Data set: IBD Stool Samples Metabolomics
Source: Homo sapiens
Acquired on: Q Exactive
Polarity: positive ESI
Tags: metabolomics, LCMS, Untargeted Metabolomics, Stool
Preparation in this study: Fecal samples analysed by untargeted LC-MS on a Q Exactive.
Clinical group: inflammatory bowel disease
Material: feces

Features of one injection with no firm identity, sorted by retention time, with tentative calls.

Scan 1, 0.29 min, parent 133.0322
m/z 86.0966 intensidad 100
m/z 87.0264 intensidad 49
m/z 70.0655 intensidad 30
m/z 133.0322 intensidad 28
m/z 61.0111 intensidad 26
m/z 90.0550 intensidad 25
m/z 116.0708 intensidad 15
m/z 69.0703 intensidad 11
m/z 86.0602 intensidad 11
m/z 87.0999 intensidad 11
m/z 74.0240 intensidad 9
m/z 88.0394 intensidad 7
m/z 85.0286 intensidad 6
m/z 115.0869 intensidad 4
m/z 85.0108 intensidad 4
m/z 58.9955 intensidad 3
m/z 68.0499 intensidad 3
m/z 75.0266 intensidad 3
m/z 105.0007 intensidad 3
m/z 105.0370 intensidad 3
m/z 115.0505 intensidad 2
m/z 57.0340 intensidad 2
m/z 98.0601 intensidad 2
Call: Precursor loses CH2O2 to 87.0264. Fragments with one fitting formula: 85.0286 C4H5O2+, 69.0703 C5H9+. No formula scored well. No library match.

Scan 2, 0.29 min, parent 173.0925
m/z 116.0708 intensidad 100 [C5H10NO2+ (C2H3NO lost)]
m/z 70.0655 intensidad 38 [C4H8N+ (C3H5NO3 lost)]
m/z 173.0925 intensidad 19 [C7H13N2O3+ precursor]
m/z 72.0811 intensidad 19 [C4H10N+ (C3H3NO3 lost)]
m/z 60.0561 intensidad 10
m/z 127.0869 intensidad 7 [C6H11N2O+ (CH2O2 lost)]
m/z 117.0741 intensidad 5
m/z 114.0916 intensidad 4 [C6H12NO+ (CHNO2 lost)]
m/z 128.1073 intensidad 4
m/z 114.0552 intensidad 4
m/z 130.0979 intensidad 3
m/z 158.0926 intensidad 3
m/z 156.1133 intensidad 3
m/z 128.0709 intensidad 2
m/z 128.9511 intensidad 2
Call: [M+H]+ of C7H12N2O3; probably Glycyl-L-proline, NCC(=O)N1CCCC1C(=O)O or a near isomer. Likely class: Carboxylic acids and derivatives.
Structure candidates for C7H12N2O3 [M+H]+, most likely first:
0.83 Glycyl-L-proline, NCC(=O)N1CCCC1C(=O)O
0.17 none of these

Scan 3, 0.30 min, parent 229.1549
m/z 229.1548 intensidad 100 [C11H21N2O3+ precursor]
m/z 142.0866 intensidad 14 [C7H12NO2+ (C4H9NO lost)]
m/z 70.0654 intensidad 10 [C4H8N+ (C7H13NO3 lost)]
m/z 116.0708 intensidad 8 [C5H10NO2+ (C6H11NO lost)]
m/z 100.0758 intensidad 7 [C5H10NO+ (C6H11NO2 lost)]
m/z 196.0610 intensidad 5
m/z 132.0659 intensidad 3 [C5H10NO3+ (C6H11N lost)]
m/z 60.0812 intensidad 3 [C3H10N+ (C8H11NO3 lost)]
m/z 171.0766 intensidad 2 [C7H11N2O3+ (C4H10 lost)]
m/z 88.0394 intensidad 2 [C3H6NO2+ (C8H15NO lost)]
m/z 72.0810 intensidad 2 [C4H10N+ (C7H11NO3 lost)]
m/z 124.0760 intensidad 2 [C7H10NO+ (C4H11NO2 lost)]
m/z 213.0873 intensidad 2
m/z 88.0758 intensidad 1 [C4H10NO+ (C7H11NO2 lost)]
m/z 114.0552 intensidad 1 [C5H8NO2+ (C6H13NO lost)]
m/z 58.0656 intensidad 1 [C3H8N+ (C8H13NO3 lost)]
m/z 170.0814 intensidad 1 [C8H12NO3+ (C3H9N lost)]
m/z 143.0899 intensidad 1
m/z 114.0916 intensidad 1 [C6H12NO+ (C5H9NO2 lost)]
m/z 184.1085 intensidad 1
m/z 195.0771 intensidad 1
m/z 114.0664 intensidad 1
m/z 185.0924 intensidad 1 [C8H13N2O3+ (C3H8 lost)]
Call: Tentatively Tmap, CC(C(=O)N1CCCC1C(=O)[O-])[N+](C)(C)C (C11H21N2O3, [M]+). Likely class: Carboxylic acids and derivatives.
Structure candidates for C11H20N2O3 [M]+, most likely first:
0.66 Tmap, CC(C(=O)N1CCCC1C(=O)[O-])[N+](C)(C)C
0.34 none of these

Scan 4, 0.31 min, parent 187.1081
m/z 116.0708 intensidad 100 [C5H10NO2+ (C3H5NO lost)]
m/z 70.0655 intensidad 20 [C4H8N+ (C4H7NO3 lost)]
m/z 72.0811 intensidad 19 [C4H10N+ (C4H5NO3 lost)]
m/z 84.0809 intensidad 13 [C5H10N+ (C3H5NO3 lost)]
m/z 187.1082 intensidad 12 [C8H15N2O3+ precursor]
m/z 130.0866 intensidad 10 [C6H12NO2+ (C2H3NO lost)]
m/z 118.0864 intensidad 9 [C5H12NO2+ (C3H3NO lost)]
m/z 84.0446 intensidad 8 [C4H6NO+ (C4H9NO2 lost)]
m/z 100.0758 intensidad 6 [C5H10NO+ (C3H5NO2 lost)]
m/z 117.0741 intensidad 5
m/z 86.0966 intensidad 4 [C5H12N+ (C3H3NO3 lost)]
m/z 128.0709 intensidad 4 [C6H10NO2+ (C2H5NO lost)]
m/z 143.1183 intensidad 3
m/z 147.1131 intensidad 3
m/z 170.1178 intensidad 2
m/z 171.1494 intensidad 2
m/z 86.0602 intensidad 2
m/z 60.0813 intensidad 2
Call: [M+H]+ of C8H14N2O3; probably Alanyl-proline, CC(N)C(=O)N1CCCC1C(=O)O or a near isomer. Likely class: Carboxylic acids and derivatives.
Structure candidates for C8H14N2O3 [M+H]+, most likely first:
0.71 Alanyl-proline, CC(N)C(=O)N1CCCC1C(=O)O
0.29 none of these

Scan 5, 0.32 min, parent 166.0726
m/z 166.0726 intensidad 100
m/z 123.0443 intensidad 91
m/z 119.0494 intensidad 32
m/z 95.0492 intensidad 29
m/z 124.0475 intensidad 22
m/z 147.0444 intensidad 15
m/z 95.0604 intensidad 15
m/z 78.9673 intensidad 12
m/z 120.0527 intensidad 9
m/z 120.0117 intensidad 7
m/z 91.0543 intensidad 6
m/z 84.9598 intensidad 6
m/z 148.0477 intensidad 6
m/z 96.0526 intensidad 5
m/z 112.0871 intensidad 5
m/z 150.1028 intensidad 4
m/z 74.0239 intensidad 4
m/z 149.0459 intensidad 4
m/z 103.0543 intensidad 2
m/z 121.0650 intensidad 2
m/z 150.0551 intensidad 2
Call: Tentative composition C6H8N5O+. Much of the strong signal is not assigned to this ion.

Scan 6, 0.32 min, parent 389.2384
m/z 149.0236 intensidad 100 [C8H5O3+]
m/z 147.1131 intensidad 89 [C6H15N2O2+]
m/z 84.0809 intensidad 77 [C5H10N+]
m/z 130.0867 intensidad 75 [C6H12NO2+]
m/z 129.1025 intensidad 74 [C6H13N2O+]
m/z 86.0966 intensidad 58 [C5H12N+]
m/z 371.2291 intensidad 58 [C17H31N4O5+ (H2O lost)]
m/z 215.1392 intensidad 41 [C10H19N2O3+ (C7H14N2O3 lost)]
m/z 389.2411 intensidad 26 [C17H33N4O6+ precursor]
m/z 197.1291 intensidad 24 [C10H17N2O2+ (C7H16N2O4 lost)]
m/z 70.0655 intensidad 20 [C4H8N+]
m/z 260.1972 intensidad 18 [C12H26N3O3+ (C5H7NO3 lost)]
m/z 84.0445 intensidad 17 [C4H6NO+]
m/z 147.0767 intensidad 16 [C5H11N2O3+]
m/z 86.0602 intensidad 15 [C4H8NO+]
m/z 175.1192 intensidad 15 [C6H15N4O2+]
m/z 110.0714 intensidad 15 [C5H8N3+]
m/z 372.2325 intensidad 14
m/z 72.0811 intensidad 13 [C4H10N+]
m/z 129.0662 intensidad 12 [C5H9N2O2+]
m/z 71.0859 intensidad 12 [C5H11+]
m/z 116.0709 intensidad 11 [C5H10NO2+]
m/z 102.0551 intensidad 11 [C4H8NO2+]
m/z 57.0704 intensidad 9 [C4H9+]
m/z 132.1023 intensidad 9 [C6H14NO2+]
m/z 159.1493 intensidad 9 [C8H19N2O+]
m/z 187.1447 intensidad 9 [C9H19N2O2+]
m/z 167.0343 intensidad 9 [C8H7O4+]
m/z 90.0550 intensidad 8 [C3H8NO2+]
m/z 148.1163 intensidad 7
m/z 130.0504 intensidad 6 [C5H8NO3+]
m/z 225.0871 intensidad 6
m/z 156.0769 intensidad 6 [C6H10N3O2+]
m/z 210.0877 intensidad 5 [C9H12N3O3+ (C8H21NO3 lost)]
m/z 143.1184 intensidad 5 [C7H15N2O+]
m/z 254.1116 intensidad 5
Call: [M+H]+ of C17H32N4O6; a weak lead is glutamylleucyllysine, CC(C)CC(NC(=O)C(N)CCC(=O)O)C(=O)NC(CCCCN)C(=O)O or something close to it. Likely class: Polypeptides.
Structure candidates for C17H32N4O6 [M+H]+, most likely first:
0.21 glutamylleucyllysine, CC(C)CC(NC(=O)C(N)CCC(=O)O)C(=O)NC(CCCCN)C(=O)O
0.09 leucylglutamyllysine, CC(C)CC(N)C(=O)NC(CCC(=O)O)C(=O)NC(CCCCN)C(=O)O
0.06 glutamylisoleucyllysine, CCC(C)C(NC(=O)C(N)CCC(=O)O)C(=O)NC(CCCCN)C(=O)O
0.04 IEK, CCC(C)C(N)C(=O)NC(CCC(=O)O)C(=O)NC(CCCCN)C(=O)O
0.60 none of these

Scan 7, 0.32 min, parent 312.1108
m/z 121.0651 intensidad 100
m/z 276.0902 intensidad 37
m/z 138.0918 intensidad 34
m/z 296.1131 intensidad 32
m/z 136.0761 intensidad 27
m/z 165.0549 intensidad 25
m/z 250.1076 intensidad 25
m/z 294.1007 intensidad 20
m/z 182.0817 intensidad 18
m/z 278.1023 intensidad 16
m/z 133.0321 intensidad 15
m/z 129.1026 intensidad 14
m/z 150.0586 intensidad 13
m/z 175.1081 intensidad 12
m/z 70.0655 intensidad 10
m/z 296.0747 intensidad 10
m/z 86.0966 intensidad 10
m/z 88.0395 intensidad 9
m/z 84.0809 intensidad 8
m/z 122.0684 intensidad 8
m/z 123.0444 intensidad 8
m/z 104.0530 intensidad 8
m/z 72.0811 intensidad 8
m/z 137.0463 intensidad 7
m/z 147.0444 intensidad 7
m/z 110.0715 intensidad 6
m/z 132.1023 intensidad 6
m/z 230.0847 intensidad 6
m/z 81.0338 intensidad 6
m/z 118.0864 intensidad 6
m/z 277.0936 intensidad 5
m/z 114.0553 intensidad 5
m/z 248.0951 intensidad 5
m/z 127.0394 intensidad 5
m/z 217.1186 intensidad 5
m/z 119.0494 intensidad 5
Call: Precursor loses H2O to 294.1007, 2 H2O to 276.0902, C6H10O5 to 150.0586. Fragments with one fitting formula: 138.0918 C8H12NO+, 137.0463 C5H5N4O+, 136.0761 C8H10NO+, 132.1023 C6H14NO2+, 129.1026 C6H13N2O+, 127.0394 C6H7O3+, 123.0444 C7H7O2+, 121.0651 C8H9O+, 118.0864 C5H12NO2+, 114.0553 C5H8NO2+, 110.0715 C5H8N3+, 88.0395 C3H6NO2+, 86.0966 C5H12N+, 84.0809 C5H10N+, 81.0338 C5H5O+, 72.0811 C4H10N+, 70.0655 C4H8N+. Possible markers: 136.0761 (tyrosine immonium). Formula candidates: C14H19ClN3O3+ (77% of fragment height); C13H19N3O4P+ (77% of fragment height); C11H22NO7S+ (69% of fragment height). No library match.

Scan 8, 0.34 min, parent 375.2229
m/z 201.1240 intensidad 100 [C9H17N2O3+ (C7H14N2O3 lost)]
m/z 147.1132 intensidad 94 [C6H15N2O2+]
m/z 130.0867 intensidad 71 [C6H12NO2+]
m/z 86.0966 intensidad 68 [C5H12N+]
m/z 129.1025 intensidad 64 [C6H13N2O+]
m/z 84.0809 intensidad 56 [C5H10N+]
m/z 375.2226 intensidad 48 [C16H31N4O6+ precursor]
m/z 183.1133 intensidad 44 [C9H15N2O2+ (C7H16N2O4 lost)]
m/z 260.1971 intensidad 42 [C12H26N3O3+ (C4H5NO3 lost)]
m/z 148.0607 intensidad 36 [C5H10NO4+]
m/z 72.0811 intensidad 34 [C4H10N+]
m/z 132.1024 intensidad 18 [C6H14NO2+]
m/z 130.0503 intensidad 17 [C5H8NO3+]
m/z 102.0551 intensidad 16 [C4H8NO2+]
m/z 84.0446 intensidad 16 [C4H6NO+]
m/z 133.0612 intensidad 14 [C4H9N2O3+]
m/z 116.0709 intensidad 13 [C5H10NO2+]
m/z 229.1186 intensidad 12 [C10H17N2O4+ (C6H14N2O2 lost)]
m/z 200.1285 intensidad 11 [C10H18NO3+ (C6H13N3O3 lost)]
m/z 70.0655 intensidad 10 [C4H8N+]
m/z 156.1020 intensidad 8 [C8H14NO2+]
m/z 323.1605 intensidad 8
m/z 261.2012 intensidad 8
m/z 202.1275 intensidad 8
m/z 157.0974 intensidad 7 [C7H13N2O2+]
m/z 175.1193 intensidad 7 [C6H15N4O2+]
m/z 138.0916 intensidad 7 [C8H12NO+]
m/z 173.1289 intensidad 7 [C8H17N2O2+]
m/z 148.1164 intensidad 7
m/z 141.1027 intensidad 7 [C7H13N2O+]
m/z 147.0768 intensidad 6 [C5H11N2O3+]
m/z 110.0714 intensidad 6 [C5H8N3+]
m/z 211.1079 intensidad 6 [C10H15N2O3+ (C6H16N2O3 lost)]
m/z 215.1396 intensidad 6 [C10H19N2O3+ (C6H12N2O3 lost)]
m/z 242.1855 intensidad 5
m/z 88.0392 intensidad 4 [C3H6NO2+]
Call: Likely formula C16H30N4O6 ([M+H]+, ion C16H31N4O6+). Likely class: Polypeptides.
Structure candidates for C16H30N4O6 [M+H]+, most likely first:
0.27 aspartylleucyllysine, CC(C)CC(NC(=O)C(N)CC(=O)O)C(=O)NC(CCCCN)C(=O)O
0.06 aspartylisoleucyllysine, CCC(C)C(NC(=O)C(N)CC(=O)O)C(=O)NC(CCCCN)C(=O)O
0.04 leucylaspartyllysine, CC(C)CC(N)C(=O)NC(CC(=O)O)C(=O)NC(CCCCN)C(=O)O
0.63 none of these

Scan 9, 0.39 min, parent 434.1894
m/z 434.1894 intensidad 100 [C17H32N5O4S2+ precursor]
m/z 169.0974 intensidad 45 [C8H13N2O2+]
m/z 201.0698 intensidad 29
m/z 72.0811 intensidad 23 [C4H10N+]
m/z 127.0869 intensidad 18 [C6H11N2O+]
m/z 323.1573 intensidad 13 [C12H27N4O2S2+ (C5H5NO2 lost)]
m/z 70.0655 intensidad 9 [C4H8N+]
m/z 416.1787 intensidad 7 [C17H30N5O3S2+ (H2O lost)]
m/z 183.1133 intensidad 7 [C9H15N2O2+]
m/z 306.1304 intensidad 6 [C12H24N3O2S2+ (C5H8N2O2 lost)]
m/z 235.0571 intensidad 6
m/z 240.1709 intensidad 5 [C12H22N3O2+ (C5H10N2O2S2 lost)]
m/z 112.0395 intensidad 5 [C5H6NO2+]
m/z 257.1973 intensidad 5 [C12H25N4O2+ (C5H7NO2S2 lost)]
m/z 272.1429 intensidad 5 [C12H22N3O2S+ (C5H10N2O2S lost)]
m/z 112.1123 intensidad 5 [C7H14N+]
m/z 159.0588 intensidad 4 [C6H11N2OS+]
m/z 84.0810 intensidad 4 [C5H10N+]
m/z 129.1390 intensidad 4 [C7H17N2+]
m/z 392.1783 intensidad 3 [C15H30N5O3S2+ (C2H2O lost)]
m/z 151.0870 intensidad 3 [C8H11N2O+]
m/z 304.1149 intensidad 3 [C12H22N3O2S2+ (C5H10N2O2 lost)]
m/z 170.1005 intensidad 3
m/z 110.0967 intensidad 3 [C7H12N+]
m/z 289.1696 intensidad 3 [C12H25N4O2S+ (C5H7NO2S lost)]
m/z 266.0993 intensidad 3 [C9H20N3O2S2+ (C8H12N2O2 lost)]
m/z 374.1683 intensidad 3 [C15H28N5O2S2+ (C2H4O2 lost)]
m/z 58.0656 intensidad 3 [C3H8N+]
m/z 202.0737 intensidad 3
m/z 198.1607 intensidad 3 [C10H20N3O+]
m/z 375.1519 intensidad 2 [C15H27N4O3S2+ (C2H5NO lost)]
m/z 324.1601 intensidad 2
m/z 215.0851 intensidad 2
m/z 75.0920 intensidad 2 [C3H11N2+]
m/z 98.0966 intensidad 2 [C6H12N+]
m/z 417.1599 intensidad 2
Call: Likely formula C17H31N5O4S2 ([M+H]+, ion C17H32N5O4S2+). Likely class: Carboxylic acids and derivatives.

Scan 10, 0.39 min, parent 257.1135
m/z 257.1134 intensidad 100 [C11H17N2O5+ precursor]
m/z 125.0713 intensidad 61 [C6H9N2O+ (C5H8O4 lost)]
m/z 240.0869 intensidad 33 [C11H14NO5+ (NH3 lost)]
m/z 108.0446 intensidad 18 [C6H6NO+ (C5H11NO4 lost)]
m/z 70.0655 intensidad 6 [C4H8N+ (C7H9NO5 lost)]
m/z 84.0810 intensidad 5 [C5H10N+ (C6H7NO5 lost)]
m/z 149.0235 intensidad 5 [C8H5O3+ (C3H12N2O2 lost)]
m/z 86.0966 intensidad 5 [C5H12N+ (C6H5NO5 lost)]
m/z 72.0811 intensidad 5 [C4H10N+ (C7H7NO5 lost)]
m/z 126.0746 intensidad 5
m/z 82.0653 intensidad 5 [C5H8N+ (C6H9NO5 lost)]
m/z 84.0446 intensidad 5 [C4H6NO+ (C7H11NO4 lost)]
m/z 241.0910 intensidad 4
m/z 127.0506 intensidad 4 [C5H7N2O2+ (C6H10O3 lost)]
m/z 97.0286 intensidad 3 [C5H5O2+ (C6H12N2O3 lost)]
m/z 116.0707 intensidad 3 [C5H10NO2+ (C6H7NO3 lost)]
m/z 234.0652 intensidad 3
m/z 69.0338 intensidad 2
m/z 146.0272 intensidad 2
m/z 114.0917 intensidad 2
m/z 109.0480 intensidad 2
m/z 84.9599 intensidad 2
m/z 96.0445 intensidad 2
m/z 126.0790 intensidad 2
m/z 130.0503 intensidad 1
m/z 129.1027 intensidad 1
m/z 115.0392 intensidad 1
m/z 112.0871 intensidad 1
m/z 98.0601 intensidad 1
m/z 197.0928 intensidad 1
m/z 85.0286 intensidad 1
m/z 192.0658 intensidad 1
m/z 110.0716 intensidad 1
Call: Tentatively 1-(beta-Ribofuranosyl)-1,4-dihydronicotinamide, NC(=O)C1=CN(C2OC(CO)C(O)C2O)C=CC1 (C11H16N2O5, [M+H]+).
Structure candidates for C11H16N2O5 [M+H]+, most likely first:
0.55 1-(beta-Ribofuranosyl)-1,4-dihydronicotinamide, NC(=O)C1=CN(C2OC(CO)C(O)C2O)C=CC1
0.03 NC(=O)C1=CN(C2(O)COC(CO)C2O)C=CC1
0.42 none of these

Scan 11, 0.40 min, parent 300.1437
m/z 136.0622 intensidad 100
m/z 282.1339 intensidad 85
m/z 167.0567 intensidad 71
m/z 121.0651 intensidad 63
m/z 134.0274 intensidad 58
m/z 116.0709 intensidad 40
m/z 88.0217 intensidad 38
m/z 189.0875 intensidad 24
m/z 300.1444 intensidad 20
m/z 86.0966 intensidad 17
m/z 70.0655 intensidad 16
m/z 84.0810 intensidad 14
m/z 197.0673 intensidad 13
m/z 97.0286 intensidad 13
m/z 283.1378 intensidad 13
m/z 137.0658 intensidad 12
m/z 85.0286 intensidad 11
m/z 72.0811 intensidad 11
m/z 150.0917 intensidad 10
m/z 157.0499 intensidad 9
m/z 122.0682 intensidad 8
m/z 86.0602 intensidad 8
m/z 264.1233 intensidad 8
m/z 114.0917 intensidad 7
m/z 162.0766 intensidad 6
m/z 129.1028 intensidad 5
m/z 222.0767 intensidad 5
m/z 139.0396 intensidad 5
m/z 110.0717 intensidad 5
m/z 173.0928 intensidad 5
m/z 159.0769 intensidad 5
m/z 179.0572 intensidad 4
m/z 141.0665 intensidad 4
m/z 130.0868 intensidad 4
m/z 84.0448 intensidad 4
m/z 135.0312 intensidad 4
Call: Tentative composition C14H22NO6+.

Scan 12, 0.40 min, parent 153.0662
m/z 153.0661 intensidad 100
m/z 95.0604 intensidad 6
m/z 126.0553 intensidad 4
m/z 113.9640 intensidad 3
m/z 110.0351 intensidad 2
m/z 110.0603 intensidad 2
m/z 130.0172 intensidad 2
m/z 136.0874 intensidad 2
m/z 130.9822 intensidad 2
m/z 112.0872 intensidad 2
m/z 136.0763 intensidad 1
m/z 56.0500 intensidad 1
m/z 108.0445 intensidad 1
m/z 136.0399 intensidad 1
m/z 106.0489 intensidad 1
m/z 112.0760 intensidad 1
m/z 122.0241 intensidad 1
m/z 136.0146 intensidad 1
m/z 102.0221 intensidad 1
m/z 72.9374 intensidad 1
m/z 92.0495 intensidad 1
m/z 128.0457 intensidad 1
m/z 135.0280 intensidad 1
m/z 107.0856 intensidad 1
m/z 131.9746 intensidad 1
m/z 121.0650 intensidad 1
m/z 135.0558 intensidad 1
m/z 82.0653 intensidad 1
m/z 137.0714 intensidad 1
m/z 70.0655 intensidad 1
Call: [M+H]+ of C7H8N2O2, probably N1-Methyl-2-pyridone-5-carboxamide, Cn1cc(C(N)=O)ccc1=O.

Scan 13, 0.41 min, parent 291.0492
m/z 175.0021 intensidad 100
m/z 72.0811 intensidad 55 [C4H10N+]
m/z 86.0966 intensidad 30
m/z 118.0864 intensidad 30
m/z 129.1025 intensidad 24
m/z 152.0569 intensidad 24
m/z 136.0622 intensidad 23
m/z 159.0280 intensidad 21
m/z 291.0494 intensidad 21 [C10H12KN4O4+ precursor]
m/z 70.0654 intensidad 20 [C4H8N+]
m/z 84.0810 intensidad 17 [C5H10N+]
m/z 173.0562 intensidad 15 [C6H9N2O4+ (C4H3KN2 lost)]
m/z 145.0611 intensidad 15 [C5H9N2O3+ (C5H3KN2O lost)]
m/z 226.1189 intensidad 15
m/z 157.1340 intensidad 14
m/z 110.0717 intensidad 11 [C5H8N3+ (C5H4KNO4 lost)]
m/z 116.0709 intensidad 10 [C5H10NO2+ (C5H2KN3O2 lost)]
m/z 84.0445 intensidad 10 [C4H6NO+]
m/z 237.1600 intensidad 8
m/z 127.0506 intensidad 8 [C5H7N2O2+ (C5H5KN2O2 lost)]
m/z 120.0812 intensidad 8 [C8H10N+ (C2H2KN3O4 lost)]
m/z 88.0394 intensidad 8 [C3H6NO2+]
m/z 174.0388 intensidad 8
m/z 74.0604 intensidad 8 [C3H8NO+]
m/z 130.0867 intensidad 7
m/z 175.0902 intensidad 7
m/z 100.0395 intensidad 6 [C4H6NO2+ (C6H6KN3O2 lost)]
m/z 185.1290 intensidad 6
m/z 114.0375 intensidad 6
m/z 127.0871 intensidad 6 [C6H11N2O+ (C4HKN2O3 lost)]
m/z 87.0442 intensidad 6 [C4H7O2+]
m/z 70.0291 intensidad 6 [C3H4NO+]
m/z 173.1288 intensidad 6
m/z 101.0598 intensidad 6 [C5H9O2+ (C5H3KN4O2 lost)]
m/z 209.0923 intensidad 6
m/z 175.1081 intensidad 5
Call: [M+K]+ of C10H12N4O4; a weak lead is Deoxyinosine, O=c1[nH]cnc2c1ncn2C1CC(O)C(CO)O1 or something close to it. This scan alone may not settle the call.
Structure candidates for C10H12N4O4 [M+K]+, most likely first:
0.32 Deoxyinosine, O=c1[nH]cnc2c1ncn2C1CC(O)C(CO)O1
0.68 none of these

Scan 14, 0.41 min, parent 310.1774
m/z 213.1237 intensidad 100 [C10H17N2O3+ (C5H7NO lost)]
m/z 70.0655 intensidad 78 [C4H8N+]
m/z 310.1766 intensidad 47 [C15H24N3O4+ precursor]
m/z 136.0761 intensidad 24 [C8H10NO+ (C7H14N2O3 lost)]
m/z 84.0809 intensidad 23 [C5H10N+]
m/z 116.0708 intensidad 22 [C5H10NO2+ (C10H14N2O2 lost)]
m/z 98.0601 intensidad 21 [C5H8NO+]
m/z 126.0552 intensidad 18 [C6H8NO2+ (C9H16N2O2 lost)]
m/z 292.1295 intensidad 18
m/z 86.0965 intensidad 15 [C5H12N+]
m/z 83.0606 intensidad 13 [C4H7N2+]
m/z 247.1081 intensidad 12 [C13H15N2O3+ (C2H9NO lost)]
m/z 182.0816 intensidad 11 [C9H12NO3+ (C6H12N2O lost)]
m/z 195.1134 intensidad 11 [C10H15N2O2+ (C5H9NO2 lost)]
m/z 84.0445 intensidad 11 [C4H6NO+]
m/z 136.0623 intensidad 10
m/z 214.1273 intensidad 10
m/z 130.0865 intensidad 9 [C6H12NO2+ (C9H12N2O2 lost)]
m/z 128.0711 intensidad 9 [C6H10NO2+ (C9H14N2O2 lost)]
m/z 129.1024 intensidad 9 [C6H13N2O+ (C9H11NO3 lost)]
m/z 121.0651 intensidad 8 [C8H9O+ (C7H15N3O3 lost)]
m/z 293.1136 intensidad 7
m/z 143.1183 intensidad 6 [C7H15N2O+ (C8H9NO3 lost)]
m/z 225.1236 intensidad 6 [C11H17N2O3+ (C4H7NO lost)]
m/z 72.0811 intensidad 6 [C4H10N+]
m/z 165.0548 intensidad 5 [C9H9O3+ (C6H15N3O lost)]
m/z 110.0715 intensidad 5 [C5H8N3+]
m/z 138.0919 intensidad 4 [C8H12NO+ (C7H12N2O3 lost)]
m/z 147.1131 intensidad 4 [C6H15N2O2+ (C9H9NO2 lost)]
m/z 213.0486 intensidad 4
m/z 71.0687 intensidad 4
m/z 226.1274 intensidad 4
m/z 246.1235 intensidad 4
m/z 117.0742 intensidad 3
m/z 167.1183 intensidad 3
m/z 293.1333 intensidad 3
Call: [M+H]+ of C15H23N3O4; a weak lead is Pro-Pro-Pro, O=C(O)C1CCCN1C(=O)C1CCCN1C(=O)C1CCCN1 or something close to it. Likely class: Polypeptides.
Structure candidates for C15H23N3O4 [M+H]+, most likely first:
0.70 Pro-Pro-Pro, O=C(O)C1CCCN1C(=O)C1CCCN1C(=O)C1CCCN1
0.30 none of these

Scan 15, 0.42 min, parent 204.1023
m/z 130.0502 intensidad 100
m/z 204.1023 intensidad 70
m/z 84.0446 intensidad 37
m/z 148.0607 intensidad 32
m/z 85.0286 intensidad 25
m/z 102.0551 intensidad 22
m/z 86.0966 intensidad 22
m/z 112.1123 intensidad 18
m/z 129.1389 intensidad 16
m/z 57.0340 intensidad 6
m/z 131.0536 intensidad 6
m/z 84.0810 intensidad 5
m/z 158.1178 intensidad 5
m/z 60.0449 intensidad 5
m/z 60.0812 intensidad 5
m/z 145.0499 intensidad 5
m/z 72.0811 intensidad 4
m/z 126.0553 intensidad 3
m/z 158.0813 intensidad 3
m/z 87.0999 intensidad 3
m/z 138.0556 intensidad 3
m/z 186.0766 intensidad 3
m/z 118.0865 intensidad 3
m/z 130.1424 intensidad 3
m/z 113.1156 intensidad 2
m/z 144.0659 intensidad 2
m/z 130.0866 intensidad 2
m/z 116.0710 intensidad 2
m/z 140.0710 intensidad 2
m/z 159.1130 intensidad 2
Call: Tentative composition C12H14NO2+. This scan alone may not settle the call.

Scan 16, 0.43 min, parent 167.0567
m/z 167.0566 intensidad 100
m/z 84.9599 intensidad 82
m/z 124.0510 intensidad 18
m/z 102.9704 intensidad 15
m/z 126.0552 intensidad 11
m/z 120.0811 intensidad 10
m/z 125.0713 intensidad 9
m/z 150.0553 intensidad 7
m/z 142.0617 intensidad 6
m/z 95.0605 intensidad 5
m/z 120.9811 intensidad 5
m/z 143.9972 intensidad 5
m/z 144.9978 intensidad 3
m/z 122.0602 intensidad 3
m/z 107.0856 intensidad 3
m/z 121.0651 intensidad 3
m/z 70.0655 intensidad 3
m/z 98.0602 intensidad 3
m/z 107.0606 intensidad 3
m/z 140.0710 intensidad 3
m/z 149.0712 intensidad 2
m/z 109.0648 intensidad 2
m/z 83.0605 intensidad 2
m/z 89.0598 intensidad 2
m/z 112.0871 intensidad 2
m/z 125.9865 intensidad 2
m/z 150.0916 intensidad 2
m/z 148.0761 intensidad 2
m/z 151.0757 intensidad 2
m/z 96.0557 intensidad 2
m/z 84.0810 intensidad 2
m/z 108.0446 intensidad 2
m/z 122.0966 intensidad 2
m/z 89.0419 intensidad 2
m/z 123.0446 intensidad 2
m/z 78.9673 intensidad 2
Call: Likely formula C6H6N4O2 ([M+H]+, ion C6H7N4O2+).
